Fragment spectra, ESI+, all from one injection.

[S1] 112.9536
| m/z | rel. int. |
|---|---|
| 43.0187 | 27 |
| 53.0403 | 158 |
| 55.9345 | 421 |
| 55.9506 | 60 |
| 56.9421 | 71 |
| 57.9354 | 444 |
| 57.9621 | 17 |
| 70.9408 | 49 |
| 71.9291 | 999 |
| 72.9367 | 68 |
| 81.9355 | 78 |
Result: Likely inorganic or metal-containing ion.

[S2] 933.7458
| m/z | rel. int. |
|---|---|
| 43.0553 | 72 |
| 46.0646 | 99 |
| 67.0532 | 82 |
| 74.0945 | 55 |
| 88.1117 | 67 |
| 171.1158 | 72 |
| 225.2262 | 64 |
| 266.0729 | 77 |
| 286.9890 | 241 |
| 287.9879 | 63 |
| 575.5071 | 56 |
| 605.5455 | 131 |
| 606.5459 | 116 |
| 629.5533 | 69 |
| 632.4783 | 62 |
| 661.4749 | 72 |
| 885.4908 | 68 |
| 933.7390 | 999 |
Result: Low-mass fragments fit 88.1117 C5H14N+, 46.0646 C2H8N+, 43.0553 C3H7+. Formula: undetermined. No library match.

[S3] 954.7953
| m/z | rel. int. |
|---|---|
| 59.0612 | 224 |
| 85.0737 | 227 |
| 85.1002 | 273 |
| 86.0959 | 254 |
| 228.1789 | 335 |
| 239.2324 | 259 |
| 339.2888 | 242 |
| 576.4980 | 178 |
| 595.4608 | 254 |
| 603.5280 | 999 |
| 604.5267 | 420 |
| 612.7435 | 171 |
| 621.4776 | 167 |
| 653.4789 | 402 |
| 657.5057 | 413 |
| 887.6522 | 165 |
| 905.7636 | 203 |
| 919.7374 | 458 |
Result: Low-mass fragments fit 86.0959 C5H12N+, 85.1002 C6H13+, 59.0612 C2H7N2+. Often a marker: 86.0959 (leucine or isoleucine immonium); isomers are possible. Formula: undetermined. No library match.

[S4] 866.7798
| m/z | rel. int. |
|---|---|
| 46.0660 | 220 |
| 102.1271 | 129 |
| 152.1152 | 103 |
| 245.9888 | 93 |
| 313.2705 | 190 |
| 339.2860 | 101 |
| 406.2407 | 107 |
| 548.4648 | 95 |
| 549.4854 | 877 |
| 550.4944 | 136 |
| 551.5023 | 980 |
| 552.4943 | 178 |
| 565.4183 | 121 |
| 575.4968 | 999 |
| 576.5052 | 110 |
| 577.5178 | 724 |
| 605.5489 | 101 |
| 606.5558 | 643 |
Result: Assigned ions: 577.5178 C37H69O4+, 552.4943 C34H66NO4+, 551.5023 C35H67O4+, 549.4854 C35H65O4+. The ion is C53H104NO7+. Likely class: Glycerolipids.

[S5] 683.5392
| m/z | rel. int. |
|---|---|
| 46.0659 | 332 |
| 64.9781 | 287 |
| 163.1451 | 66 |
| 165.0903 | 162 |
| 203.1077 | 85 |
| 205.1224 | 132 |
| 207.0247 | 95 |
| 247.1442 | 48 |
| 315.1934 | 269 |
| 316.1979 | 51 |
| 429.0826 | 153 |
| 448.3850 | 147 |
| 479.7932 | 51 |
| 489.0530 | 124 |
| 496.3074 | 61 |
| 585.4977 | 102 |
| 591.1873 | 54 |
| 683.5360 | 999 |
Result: Low-mass fragments fit 46.0659 C2H8N+. Formula: undetermined. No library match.

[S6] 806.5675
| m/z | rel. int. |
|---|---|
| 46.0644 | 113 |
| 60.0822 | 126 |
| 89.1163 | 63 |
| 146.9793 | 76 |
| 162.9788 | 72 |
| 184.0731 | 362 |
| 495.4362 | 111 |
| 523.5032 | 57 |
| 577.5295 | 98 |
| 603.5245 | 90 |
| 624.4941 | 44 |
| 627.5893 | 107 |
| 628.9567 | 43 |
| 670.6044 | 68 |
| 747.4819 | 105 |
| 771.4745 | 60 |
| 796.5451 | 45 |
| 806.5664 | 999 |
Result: Fragment formulas: 184.0731 C5H15NO4P+, 162.9788 C4H4O5P+, 46.0644 C2H8N+. Likely the lipid PC 38:6 (C46H80NO8P, [M+H]+).

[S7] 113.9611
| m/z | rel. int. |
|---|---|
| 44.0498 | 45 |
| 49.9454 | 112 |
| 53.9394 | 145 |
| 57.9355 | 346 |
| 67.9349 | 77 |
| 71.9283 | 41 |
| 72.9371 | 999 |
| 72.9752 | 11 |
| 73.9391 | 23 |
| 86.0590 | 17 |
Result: Likely inorganic or metal-containing ion.

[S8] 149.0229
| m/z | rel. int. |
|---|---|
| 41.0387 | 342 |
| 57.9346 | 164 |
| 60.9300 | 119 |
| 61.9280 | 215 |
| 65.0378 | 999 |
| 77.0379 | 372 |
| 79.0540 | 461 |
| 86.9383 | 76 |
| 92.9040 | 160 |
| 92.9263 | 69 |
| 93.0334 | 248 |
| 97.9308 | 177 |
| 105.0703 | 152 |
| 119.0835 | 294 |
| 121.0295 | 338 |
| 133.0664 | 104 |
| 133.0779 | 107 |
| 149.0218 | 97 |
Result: Peaks explained: 93.0334 C6H5O+, 77.0379 C6H5+, 65.0378 C5H5+. The ion is C8H5O3+.

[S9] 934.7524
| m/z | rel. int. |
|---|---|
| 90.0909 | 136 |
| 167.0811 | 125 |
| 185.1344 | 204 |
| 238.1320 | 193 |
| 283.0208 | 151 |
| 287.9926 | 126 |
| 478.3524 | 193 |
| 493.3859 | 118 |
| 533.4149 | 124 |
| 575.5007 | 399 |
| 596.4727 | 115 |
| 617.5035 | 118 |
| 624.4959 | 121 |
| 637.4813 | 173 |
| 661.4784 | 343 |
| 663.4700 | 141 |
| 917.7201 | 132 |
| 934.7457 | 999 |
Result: Losses from the precursor: NH3 to 917.7201. Low-mass fragments fit 90.0909 C4H12NO+. Formula: undetermined. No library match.

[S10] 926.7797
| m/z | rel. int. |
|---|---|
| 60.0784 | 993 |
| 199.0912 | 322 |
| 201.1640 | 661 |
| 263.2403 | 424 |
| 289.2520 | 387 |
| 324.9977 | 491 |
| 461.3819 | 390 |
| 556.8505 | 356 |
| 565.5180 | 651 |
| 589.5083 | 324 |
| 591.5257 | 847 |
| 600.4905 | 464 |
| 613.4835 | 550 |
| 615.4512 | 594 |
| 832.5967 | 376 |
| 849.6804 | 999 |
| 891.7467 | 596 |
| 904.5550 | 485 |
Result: Ion formula probably C58H104NO7+. A better scan would help confirm this.

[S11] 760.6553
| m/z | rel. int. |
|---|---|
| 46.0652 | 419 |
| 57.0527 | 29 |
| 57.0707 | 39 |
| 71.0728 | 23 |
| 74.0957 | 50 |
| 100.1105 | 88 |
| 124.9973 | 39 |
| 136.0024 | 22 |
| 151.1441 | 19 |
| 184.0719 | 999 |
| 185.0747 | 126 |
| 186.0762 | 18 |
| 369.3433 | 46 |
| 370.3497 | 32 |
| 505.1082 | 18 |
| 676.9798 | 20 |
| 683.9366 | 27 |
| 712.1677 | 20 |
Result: Low-mass fragments fit 74.0957 C4H12N+, 46.0652 C2H8N+. Formula: undetermined. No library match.

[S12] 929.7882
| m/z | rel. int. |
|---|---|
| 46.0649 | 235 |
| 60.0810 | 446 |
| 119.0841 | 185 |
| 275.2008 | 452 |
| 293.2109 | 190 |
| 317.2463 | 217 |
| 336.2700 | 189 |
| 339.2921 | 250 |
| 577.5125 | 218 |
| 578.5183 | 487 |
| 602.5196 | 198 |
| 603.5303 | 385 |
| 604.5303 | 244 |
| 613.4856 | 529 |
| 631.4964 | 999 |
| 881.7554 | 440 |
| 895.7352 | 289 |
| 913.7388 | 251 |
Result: Low-mass fragments fit 60.0810 C3H10N+, 46.0649 C2H8N+. Formula: undetermined. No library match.

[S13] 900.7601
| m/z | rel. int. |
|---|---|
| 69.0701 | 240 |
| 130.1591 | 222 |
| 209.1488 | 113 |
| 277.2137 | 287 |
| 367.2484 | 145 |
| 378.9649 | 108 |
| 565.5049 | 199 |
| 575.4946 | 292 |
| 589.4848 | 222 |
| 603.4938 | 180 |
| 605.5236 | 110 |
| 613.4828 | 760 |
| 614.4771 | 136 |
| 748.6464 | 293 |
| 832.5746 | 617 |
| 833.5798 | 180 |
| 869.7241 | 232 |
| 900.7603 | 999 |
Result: Low-mass fragments fit 130.1591 C8H20N+, 69.0701 C5H9+. Formula: undetermined. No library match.

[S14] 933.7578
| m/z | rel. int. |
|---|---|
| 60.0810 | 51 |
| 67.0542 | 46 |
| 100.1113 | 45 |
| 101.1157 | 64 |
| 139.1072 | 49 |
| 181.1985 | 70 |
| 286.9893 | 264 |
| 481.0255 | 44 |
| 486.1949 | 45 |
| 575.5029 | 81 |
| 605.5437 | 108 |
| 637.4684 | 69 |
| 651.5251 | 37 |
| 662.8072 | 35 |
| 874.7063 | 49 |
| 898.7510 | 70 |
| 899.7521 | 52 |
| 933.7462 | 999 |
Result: Low-mass fragments fit 100.1113 C6H14N+, 67.0542 C5H7+, 60.0810 C3H10N+. Formula: undetermined. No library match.

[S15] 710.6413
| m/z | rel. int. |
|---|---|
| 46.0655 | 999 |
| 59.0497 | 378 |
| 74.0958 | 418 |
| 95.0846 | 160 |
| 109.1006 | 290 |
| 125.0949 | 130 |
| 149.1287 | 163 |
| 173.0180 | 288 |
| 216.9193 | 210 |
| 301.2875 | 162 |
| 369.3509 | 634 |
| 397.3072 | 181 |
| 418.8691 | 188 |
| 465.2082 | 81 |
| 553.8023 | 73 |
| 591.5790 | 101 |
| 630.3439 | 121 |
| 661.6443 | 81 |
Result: Low-mass fragments fit 109.1006 C8H13+, 74.0958 C4H12N+, 59.0497 C3H7O+, 46.0655 C2H8N+. Formula: undetermined. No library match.

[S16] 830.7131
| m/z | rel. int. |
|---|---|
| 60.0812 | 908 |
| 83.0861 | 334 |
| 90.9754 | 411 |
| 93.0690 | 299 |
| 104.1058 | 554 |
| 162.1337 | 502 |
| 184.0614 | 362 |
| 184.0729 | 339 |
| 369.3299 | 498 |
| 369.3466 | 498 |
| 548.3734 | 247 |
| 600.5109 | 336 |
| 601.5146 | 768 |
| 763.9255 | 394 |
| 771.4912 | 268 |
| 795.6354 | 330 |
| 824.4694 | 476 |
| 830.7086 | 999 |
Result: Low-mass fragments fit 104.1058 C5H14NO+, 83.0861 C6H11+, 60.0812 C3H10N+. Often a marker: 104.1058 (choline); isomers are possible. Formula: undetermined. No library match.

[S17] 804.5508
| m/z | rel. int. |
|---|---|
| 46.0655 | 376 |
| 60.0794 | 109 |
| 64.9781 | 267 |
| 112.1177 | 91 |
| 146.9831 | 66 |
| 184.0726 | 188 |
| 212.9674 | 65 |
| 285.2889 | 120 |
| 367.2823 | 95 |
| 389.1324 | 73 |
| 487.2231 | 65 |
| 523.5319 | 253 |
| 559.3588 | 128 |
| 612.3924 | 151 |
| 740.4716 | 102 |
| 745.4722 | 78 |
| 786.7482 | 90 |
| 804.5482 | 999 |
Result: Losses from the precursor: C3H9N to 745.4722. Fragment formulas: 367.2823 C22H39O4+, 184.0726 C5H15NO4P+, 46.0655 C2H8N+. Tentatively the lipid PC 38:7 (C46H78NO8P, [M+H]+).

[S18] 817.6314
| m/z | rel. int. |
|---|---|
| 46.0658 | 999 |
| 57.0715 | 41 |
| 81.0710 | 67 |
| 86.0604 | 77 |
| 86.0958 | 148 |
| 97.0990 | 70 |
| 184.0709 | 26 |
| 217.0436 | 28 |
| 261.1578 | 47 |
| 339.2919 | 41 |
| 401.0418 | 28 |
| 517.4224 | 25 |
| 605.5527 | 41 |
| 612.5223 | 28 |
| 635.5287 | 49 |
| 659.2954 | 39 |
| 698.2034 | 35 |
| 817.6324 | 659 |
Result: Low-mass fragments fit 86.0958 C5H12N+, 86.0604 C4H8NO+, 81.0710 C6H9+, 46.0658 C2H8N+. Formula: undetermined. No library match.

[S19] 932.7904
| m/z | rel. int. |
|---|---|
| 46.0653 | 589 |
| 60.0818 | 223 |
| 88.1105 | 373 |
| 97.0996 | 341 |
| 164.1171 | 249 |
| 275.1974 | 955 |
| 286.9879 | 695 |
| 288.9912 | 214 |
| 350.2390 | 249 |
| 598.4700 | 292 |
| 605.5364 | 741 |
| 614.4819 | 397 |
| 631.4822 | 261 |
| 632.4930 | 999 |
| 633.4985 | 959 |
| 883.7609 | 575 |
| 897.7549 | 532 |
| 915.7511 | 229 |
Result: Losses from the precursor: H2O + NH3 to 897.7549. Low-mass fragments fit 60.0818 C3H10N+, 46.0653 C2H8N+. Formula: undetermined. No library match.

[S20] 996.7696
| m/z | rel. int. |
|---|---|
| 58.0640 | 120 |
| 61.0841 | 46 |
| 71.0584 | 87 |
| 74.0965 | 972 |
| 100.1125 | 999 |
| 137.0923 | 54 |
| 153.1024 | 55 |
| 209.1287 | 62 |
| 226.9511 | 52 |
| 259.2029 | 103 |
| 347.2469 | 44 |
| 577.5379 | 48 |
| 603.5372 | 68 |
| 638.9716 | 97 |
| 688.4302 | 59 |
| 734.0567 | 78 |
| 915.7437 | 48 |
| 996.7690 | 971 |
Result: Low-mass fragments fit 100.1125 C6H14N+, 74.0965 C4H12N+, 58.0640 C3H8N+. Formula: undetermined. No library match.

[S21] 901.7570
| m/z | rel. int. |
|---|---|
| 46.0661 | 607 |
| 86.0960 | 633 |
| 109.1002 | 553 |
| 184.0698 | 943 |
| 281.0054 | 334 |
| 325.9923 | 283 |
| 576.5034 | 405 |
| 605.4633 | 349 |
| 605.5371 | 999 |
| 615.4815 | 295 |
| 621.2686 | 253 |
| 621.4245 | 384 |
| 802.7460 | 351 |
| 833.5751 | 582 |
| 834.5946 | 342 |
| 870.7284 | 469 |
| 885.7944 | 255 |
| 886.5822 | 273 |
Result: Low-mass fragments fit 86.0960 C5H12N+, 46.0661 C2H8N+. Often a marker: 86.0960 (leucine or isoleucine immonium); isomers are possible. Formula: undetermined. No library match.

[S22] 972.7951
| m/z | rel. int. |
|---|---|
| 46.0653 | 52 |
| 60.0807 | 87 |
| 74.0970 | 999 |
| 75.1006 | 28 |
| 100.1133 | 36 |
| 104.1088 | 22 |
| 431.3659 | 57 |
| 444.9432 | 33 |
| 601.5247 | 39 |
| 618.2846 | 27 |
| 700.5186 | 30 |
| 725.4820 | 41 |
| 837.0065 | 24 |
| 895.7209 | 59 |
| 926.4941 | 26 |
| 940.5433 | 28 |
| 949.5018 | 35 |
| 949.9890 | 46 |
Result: Low-mass fragments fit 74.0970 C4H12N+, 60.0807 C3H10N+, 46.0653 C2H8N+. Formula: undetermined. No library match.

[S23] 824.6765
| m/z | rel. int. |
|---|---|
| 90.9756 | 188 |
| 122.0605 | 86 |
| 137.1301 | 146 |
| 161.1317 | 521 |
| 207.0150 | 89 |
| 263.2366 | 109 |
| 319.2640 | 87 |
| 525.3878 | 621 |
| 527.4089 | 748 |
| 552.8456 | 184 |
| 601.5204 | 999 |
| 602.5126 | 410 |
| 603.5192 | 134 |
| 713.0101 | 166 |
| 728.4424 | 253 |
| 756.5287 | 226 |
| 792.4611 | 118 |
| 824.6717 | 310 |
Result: Main product ions: 602.5126 C38H68NO4+, 601.5204 C39H69O4+, 527.4089 C34H55O4+, 161.1317 C12H17+. Ion formula probably C52H90NO6+.

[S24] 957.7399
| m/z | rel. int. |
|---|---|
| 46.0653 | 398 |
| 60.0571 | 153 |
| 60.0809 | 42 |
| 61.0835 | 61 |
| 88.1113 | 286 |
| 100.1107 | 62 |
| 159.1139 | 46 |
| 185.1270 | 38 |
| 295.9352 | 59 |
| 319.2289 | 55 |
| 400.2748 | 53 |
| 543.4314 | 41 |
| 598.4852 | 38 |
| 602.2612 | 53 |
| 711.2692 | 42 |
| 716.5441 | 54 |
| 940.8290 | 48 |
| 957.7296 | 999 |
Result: Low-mass fragments fit 88.1113 C5H14N+, 60.0809 C3H10N+, 46.0653 C2H8N+. Formula: undetermined. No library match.

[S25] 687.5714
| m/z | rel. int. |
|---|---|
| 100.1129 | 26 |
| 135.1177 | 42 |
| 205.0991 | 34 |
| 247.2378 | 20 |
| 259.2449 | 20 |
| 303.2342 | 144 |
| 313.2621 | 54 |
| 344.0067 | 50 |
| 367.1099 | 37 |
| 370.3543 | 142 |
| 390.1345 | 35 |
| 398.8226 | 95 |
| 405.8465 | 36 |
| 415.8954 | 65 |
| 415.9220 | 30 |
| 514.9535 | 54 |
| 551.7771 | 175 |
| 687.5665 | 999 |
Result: Low-mass fragments fit 135.1177 C10H15+, 100.1129 C6H14N+. Formula: undetermined. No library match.

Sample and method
Sample origin: Homo sapiens
MS platform: 6545 Q-TOF LC/MS
Study: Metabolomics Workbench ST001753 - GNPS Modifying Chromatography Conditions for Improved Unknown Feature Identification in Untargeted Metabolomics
